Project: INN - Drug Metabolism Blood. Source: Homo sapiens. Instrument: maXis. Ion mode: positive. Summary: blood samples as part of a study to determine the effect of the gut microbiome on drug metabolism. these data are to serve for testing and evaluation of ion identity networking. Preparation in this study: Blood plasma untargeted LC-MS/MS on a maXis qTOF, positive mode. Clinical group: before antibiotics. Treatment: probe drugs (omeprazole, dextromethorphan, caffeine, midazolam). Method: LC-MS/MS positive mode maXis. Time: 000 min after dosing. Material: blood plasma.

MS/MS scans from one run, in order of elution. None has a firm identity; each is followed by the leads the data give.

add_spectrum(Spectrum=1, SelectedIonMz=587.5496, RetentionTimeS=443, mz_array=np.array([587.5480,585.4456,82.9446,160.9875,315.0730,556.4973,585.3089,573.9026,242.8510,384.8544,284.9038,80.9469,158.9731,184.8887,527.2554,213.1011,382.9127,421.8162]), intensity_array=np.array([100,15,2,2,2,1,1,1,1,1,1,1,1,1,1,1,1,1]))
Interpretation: The ion is C36H72N2NaO2+. Another ion of the same compound would help confirm this.

add_spectrum(Spectrum=2, SelectedIonMz=813.6782, RetentionTimeS=444, mz_array=np.array([184.0728,813.6886,632.7291,809.6476,172.9852,123.0406,242.8451,810.5444,487.7952,574.1311,470.7167,809.7168,810.2824,82.9437,185.0787,216.8799,389.0212,593.8799]), intensity_array=np.array([100,27,11,11,11,10,10,9,9,9,8,8,8,8,8,7,7,7]), assignment=["C5H15NO4P+","C47H94N2O6P+ precursor","","","","","","","","","","","","","","","",""])
Interpretation: A weak lead: SM 42:2;O2, C47H93N2O6P, [M+H]+. A better scan would help confirm this.

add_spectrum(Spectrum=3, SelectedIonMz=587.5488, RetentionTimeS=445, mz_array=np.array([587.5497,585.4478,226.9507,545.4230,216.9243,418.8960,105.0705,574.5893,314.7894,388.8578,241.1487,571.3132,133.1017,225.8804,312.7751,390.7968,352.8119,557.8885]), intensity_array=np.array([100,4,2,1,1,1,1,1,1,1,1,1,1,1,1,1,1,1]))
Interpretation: The ion is C36H72N2NaO2+. Another ion of the same compound would help confirm this.

add_spectrum(Spectrum=4, SelectedIonMz=813.6846, RetentionTimeS=445, mz_array=np.array([184.0763,813.6862,810.6601,216.9185,185.0745,119.0477,811.6796,809.6829,608.2268,809.5939,206.8974,284.8249,124.9975,226.9514,370.1464,154.1199,429.1518,626.6016]), intensity_array=np.array([100,39,16,14,11,9,9,8,8,8,7,7,7,7,7,7,7,6]), assignment=["C12H10NO+","C47H94N2O6P+ precursor","","","","C8H7O+","","","","","","","C4HN2O3+","","","","",""])
Interpretation: Likely the lipid SM 42:2;O2 (C47H93N2O6P, [M+H]+).

add_spectrum(Spectrum=5, SelectedIonMz=565.5680, RetentionTimeS=445, mz_array=np.array([310.3109,282.2801,565.5616,226.9543,312.3216,311.3251,299.3049,175.0414,563.2480,281.3060,346.7941,125.0970,352.8640,306.9002,362.9337,90.9739,498.1456,283.3092]), intensity_array=np.array([100,80,28,16,14,10,9,9,9,9,7,6,6,6,6,6,6,5]), assignment=["C20H40NO+","C18H36NO+","C36H73N2O2+ precursor","","","","C18H39N2O+","","","","","C8H13O+","","","","","","C18H39N2+"])
Interpretation: [M+H]+ of C36H72N2O2; a weak lead is N-[2-(hexadecanoylamino)ethyl]octadecanamide, CCCCCCCCCCCCCCCCCC(=O)NCCNC(=O)CCCCCCCCCCCCCCC or something close to it. A better scan would help confirm this.
Possible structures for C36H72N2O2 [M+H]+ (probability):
- 0.69 N-[2-(hexadecanoylamino)ethyl]octadecanamide, CCCCCCCCCCCCCCCCCC(=O)NCCNC(=O)CCCCCCCCCCCCCCC
- 0.31 something else

add_spectrum(Spectrum=6, SelectedIonMz=809.6488, RetentionTimeS=447, mz_array=np.array([184.0740,809.6478,226.9525,750.5876,626.5770,185.0799,86.0965,268.9529,627.5839,219.8980,218.9211,751.5684,135.0020,601.5176,644.0174,132.9882,128.9518,749.5034]), intensity_array=np.array([100,20,14,13,13,10,6,6,6,5,5,5,4,4,4,4,4,4]), assignment=["","C47H90N2O6P+ precursor","","C44H81NO6P+ (loss of C3H9N)","","","C5H12N+","","","","","C43H80N2O6P+ (loss of C4H10)","","","","","",""])
Interpretation: A weak lead: SM 42:4;O2, C47H89N2O6P, [M+H]+.

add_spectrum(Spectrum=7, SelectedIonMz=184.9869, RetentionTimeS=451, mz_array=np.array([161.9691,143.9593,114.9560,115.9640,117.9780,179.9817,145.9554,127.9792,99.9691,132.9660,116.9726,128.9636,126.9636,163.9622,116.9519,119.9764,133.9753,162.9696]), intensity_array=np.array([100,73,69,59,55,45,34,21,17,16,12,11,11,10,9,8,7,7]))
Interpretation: Reads as inorganic or metal-containing ion.

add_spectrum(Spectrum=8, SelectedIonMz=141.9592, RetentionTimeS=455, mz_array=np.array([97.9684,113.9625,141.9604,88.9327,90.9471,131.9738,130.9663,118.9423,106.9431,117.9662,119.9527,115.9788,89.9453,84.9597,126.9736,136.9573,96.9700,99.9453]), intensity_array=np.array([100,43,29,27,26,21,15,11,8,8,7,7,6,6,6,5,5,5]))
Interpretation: Reads as inorganic or metal-containing ion.

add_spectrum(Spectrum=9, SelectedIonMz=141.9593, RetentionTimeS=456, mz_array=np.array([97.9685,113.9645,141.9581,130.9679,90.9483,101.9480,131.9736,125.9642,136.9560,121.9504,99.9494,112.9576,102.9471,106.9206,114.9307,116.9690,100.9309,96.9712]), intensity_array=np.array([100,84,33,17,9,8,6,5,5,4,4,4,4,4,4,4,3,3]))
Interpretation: Reads as inorganic or metal-containing ion.
